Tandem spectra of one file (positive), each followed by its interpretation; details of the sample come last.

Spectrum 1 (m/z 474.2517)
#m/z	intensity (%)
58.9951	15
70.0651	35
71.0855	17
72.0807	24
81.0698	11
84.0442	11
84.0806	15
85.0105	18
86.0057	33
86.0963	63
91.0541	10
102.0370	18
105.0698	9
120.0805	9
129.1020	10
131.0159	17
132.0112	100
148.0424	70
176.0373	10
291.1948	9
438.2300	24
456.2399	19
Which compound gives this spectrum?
Precursor loses 2 H2O to 438.2300. C23H40NO7S+; most likely C23H39NO7S as [M+H]+. No structure assigned. Estimated probability 0.72. tR 2.5 min.

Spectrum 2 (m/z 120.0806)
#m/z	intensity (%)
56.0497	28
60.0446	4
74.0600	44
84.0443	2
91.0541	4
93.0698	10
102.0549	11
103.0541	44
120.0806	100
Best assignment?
Precursor loses NH3 to 103.0541, HCN to 93.0698. The ion is C8H10N+. Estimated probability 1.00. tR 2.5 min.

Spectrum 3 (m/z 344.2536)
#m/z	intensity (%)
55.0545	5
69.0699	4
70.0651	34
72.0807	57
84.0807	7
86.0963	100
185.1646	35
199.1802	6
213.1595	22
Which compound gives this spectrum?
[M+H]+ of C17H33N3O4; a weak lead is Val-Leu-Ile, CCC(C)C(NC(=O)C(CC(C)C)NC(=O)C(N)C(C)C)C(=O)O or something close to it. Estimated probability 0.51. tR 2.5 min.
Candidates for C17H33N3O4 [M+H]+, with the chance of each: Val-Ile-Ile, CCC(C)C(NC(=O)C(NC(=O)C(N)C(C)C)C(C)CC)C(=O)O, p=0.06; Val-Ile-Leu, CCC(C)C(NC(=O)C(N)C(C)C)C(=O)NC(CC(C)C)C(=O)O, p=0.04; Val-Leu-Ile, CCC(C)C(NC(=O)C(CC(C)C)NC(=O)C(N)C(C)C)C(=O)O, p=0.03; something else, p=0.87

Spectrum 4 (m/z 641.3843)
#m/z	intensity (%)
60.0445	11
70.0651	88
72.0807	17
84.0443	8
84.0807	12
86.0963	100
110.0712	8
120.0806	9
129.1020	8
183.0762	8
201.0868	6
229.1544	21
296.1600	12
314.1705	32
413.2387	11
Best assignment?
C30H53N6O9+; most likely C30H52N6O9 as [M+H]+. No structure assigned. Estimated probability 0.79. tR 2.5 min.

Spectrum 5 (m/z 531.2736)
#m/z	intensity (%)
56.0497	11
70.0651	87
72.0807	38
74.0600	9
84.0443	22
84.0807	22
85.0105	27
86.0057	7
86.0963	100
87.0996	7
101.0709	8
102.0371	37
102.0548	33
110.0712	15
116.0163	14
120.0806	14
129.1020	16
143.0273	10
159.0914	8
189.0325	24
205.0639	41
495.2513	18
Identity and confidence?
Precursor loses 2 H2O to 495.2513. Fragments with one fitting formula: 86.0963 C5H12N+, 72.0807 C4H10N+, 70.0651 C4H8N+. Commonly read as 86.0963 (leucine or isoleucine immonium), 70.0651 (proline immonium), though other structures fit. Candidate ion formulas, none certain: C25H43N2O8S+, score 0.35. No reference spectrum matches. tR 2.5 min.

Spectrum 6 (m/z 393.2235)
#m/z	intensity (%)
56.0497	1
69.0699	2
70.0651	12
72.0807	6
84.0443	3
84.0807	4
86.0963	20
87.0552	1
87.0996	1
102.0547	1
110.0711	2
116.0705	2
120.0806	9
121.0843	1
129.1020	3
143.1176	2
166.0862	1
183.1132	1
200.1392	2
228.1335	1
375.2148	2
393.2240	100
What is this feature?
Fragments with one fitting formula: 120.0806 C8H10N+, 86.0963 C5H12N+, 70.0651 C4H8N+. Commonly read as 120.0806 (phenylalanine immonium), 86.0963 (leucine or isoleucine immonium), 70.0651 (proline immonium), though other structures fit. Candidate ion formulas, none certain: C18H29N6O4+, score 0.73. The first would be C18H28N6O4 as [M+H]+. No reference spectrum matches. tR 2.6 min.

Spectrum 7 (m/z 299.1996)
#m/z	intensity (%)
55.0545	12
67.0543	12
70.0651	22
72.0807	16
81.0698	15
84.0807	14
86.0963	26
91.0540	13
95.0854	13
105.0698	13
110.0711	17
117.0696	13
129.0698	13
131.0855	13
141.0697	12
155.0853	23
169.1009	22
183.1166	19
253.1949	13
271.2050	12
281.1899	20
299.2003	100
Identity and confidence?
Precursor loses H2O to 281.1899, CO to 271.2050, CH2O2 to 253.1949. Fragments with one fitting formula: 169.1009 C13H13+, 155.0853 C12H11+, 86.0963 C5H12N+. Commonly read as 86.0963 (leucine or isoleucine immonium), though other structures fit. No formula scored well. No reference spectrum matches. tR 2.6 min.

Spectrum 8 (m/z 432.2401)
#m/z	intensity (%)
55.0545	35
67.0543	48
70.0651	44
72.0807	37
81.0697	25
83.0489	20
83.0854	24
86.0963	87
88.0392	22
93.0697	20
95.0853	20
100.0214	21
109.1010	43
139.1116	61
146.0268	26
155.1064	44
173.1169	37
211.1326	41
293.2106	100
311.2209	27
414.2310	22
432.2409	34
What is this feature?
Precursor loses H2O to 414.2310. Tentative composition C21H38NO6S+. This ion alone may not settle the call. Estimated probability 0.63. tR 2.6 min.

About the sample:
Organism: Mus musculus
MS platform: Q Exactive
Preparation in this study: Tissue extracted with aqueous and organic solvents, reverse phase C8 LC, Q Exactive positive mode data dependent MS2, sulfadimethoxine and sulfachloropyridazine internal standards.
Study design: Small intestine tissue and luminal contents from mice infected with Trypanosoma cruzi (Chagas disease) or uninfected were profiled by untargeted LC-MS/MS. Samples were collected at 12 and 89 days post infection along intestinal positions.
This injection: treatment: uninfected control; distance from anus: 50 cm; health: healthy; method: C8 reverse phase, positive mode, Q Exactive ddMS2; material: small intestine tissue; setting: duodenum; time: 89 days post infection
Dataset: Mice GIMap Small-Intestine Positive
MassIVE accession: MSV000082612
